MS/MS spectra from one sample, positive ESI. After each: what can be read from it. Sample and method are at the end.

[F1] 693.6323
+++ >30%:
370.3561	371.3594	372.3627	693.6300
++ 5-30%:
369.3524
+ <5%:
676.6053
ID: Formula candidates: C46H81N2O2+ (94% of fragment height). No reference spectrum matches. RT 10.6 min.

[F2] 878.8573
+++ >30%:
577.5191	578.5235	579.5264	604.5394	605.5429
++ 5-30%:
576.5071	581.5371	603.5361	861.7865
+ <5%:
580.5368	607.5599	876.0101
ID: Ion formula probably C56H112NO5+. RT 10.7 min.

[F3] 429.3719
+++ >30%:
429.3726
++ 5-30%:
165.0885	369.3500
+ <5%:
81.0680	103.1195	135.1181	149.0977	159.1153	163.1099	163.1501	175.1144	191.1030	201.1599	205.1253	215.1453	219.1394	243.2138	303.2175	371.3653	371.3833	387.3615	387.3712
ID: The ion is C29H49O2+. A better scan would help confirm this. RT 11.0 min.

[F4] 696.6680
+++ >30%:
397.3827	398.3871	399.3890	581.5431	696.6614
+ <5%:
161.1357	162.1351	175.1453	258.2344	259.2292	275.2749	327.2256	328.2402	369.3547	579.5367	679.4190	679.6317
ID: Ion formula probably C47H86NO2+. Estimated probability 0.86. RT 11.0 min.
Assigned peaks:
397.3827 C29H49+
679.6317 C47H83O2+ (loss of NH3)
696.6614 C47H86NO2+ precursor

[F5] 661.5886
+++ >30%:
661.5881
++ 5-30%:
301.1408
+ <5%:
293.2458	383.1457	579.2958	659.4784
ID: Ion formula probably C44H78NaO2+. This ion alone may not settle the call. RT 11.2 min.

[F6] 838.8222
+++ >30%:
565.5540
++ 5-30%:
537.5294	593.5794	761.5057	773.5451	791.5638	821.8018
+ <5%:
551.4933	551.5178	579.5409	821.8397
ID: Ion formula probably C53H108NO5+. RT 11.3 min.
Assigned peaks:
565.5540 C37H73O3+
593.5794 C39H77O3+
821.8018 C53H105O5+ (loss of NH3)

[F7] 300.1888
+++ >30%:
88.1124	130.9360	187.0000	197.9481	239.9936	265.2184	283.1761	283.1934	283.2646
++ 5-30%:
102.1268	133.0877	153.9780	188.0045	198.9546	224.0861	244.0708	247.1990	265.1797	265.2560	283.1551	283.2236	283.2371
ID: By mass alone: 102.1268 C6H16N+, 88.1124 C5H14N+. No confident formula. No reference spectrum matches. RT 11.4 min.

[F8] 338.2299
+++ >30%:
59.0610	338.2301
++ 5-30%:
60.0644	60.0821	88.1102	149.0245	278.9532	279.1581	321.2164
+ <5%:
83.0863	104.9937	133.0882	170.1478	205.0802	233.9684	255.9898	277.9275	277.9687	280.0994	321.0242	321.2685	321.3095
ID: By mass alone: 88.1102 C5H14N+, 60.0821 C3H10N+, 59.0610 C2H7N2+. No confident formula. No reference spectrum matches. RT 11.5 min.

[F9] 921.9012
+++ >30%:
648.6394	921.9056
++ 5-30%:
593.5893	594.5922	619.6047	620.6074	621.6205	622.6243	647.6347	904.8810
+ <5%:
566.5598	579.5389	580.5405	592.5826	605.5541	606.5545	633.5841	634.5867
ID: Ion formula probably C59H118NO5+. RT 11.8 min.

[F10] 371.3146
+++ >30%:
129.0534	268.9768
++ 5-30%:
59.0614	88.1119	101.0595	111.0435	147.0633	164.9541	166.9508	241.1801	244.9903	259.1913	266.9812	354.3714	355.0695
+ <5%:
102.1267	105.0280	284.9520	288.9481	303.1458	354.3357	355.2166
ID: By mass alone: 88.1119 C5H14N+, 59.0614 C2H7N2+. No confident formula. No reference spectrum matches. RT 12.1 min.

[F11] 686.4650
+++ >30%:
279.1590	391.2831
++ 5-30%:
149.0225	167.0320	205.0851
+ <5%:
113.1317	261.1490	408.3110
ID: Ion formula probably C40H64NO8+. This ion alone may not settle the call. Estimated probability 0.60. RT 12.4 min.
Assigned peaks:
149.0225 C8H5O3+
167.0320 C8H7O4+
205.0851 C12H13O3+
279.1590 C16H23O4+
391.2831 C24H39O4+

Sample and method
Species: Mus musculus
Run details: strain: C57BL/6; treatment: high-fat diet plus streptozotocin, diet reversed to control; material: plasma; time: 24 weeks of age
Project: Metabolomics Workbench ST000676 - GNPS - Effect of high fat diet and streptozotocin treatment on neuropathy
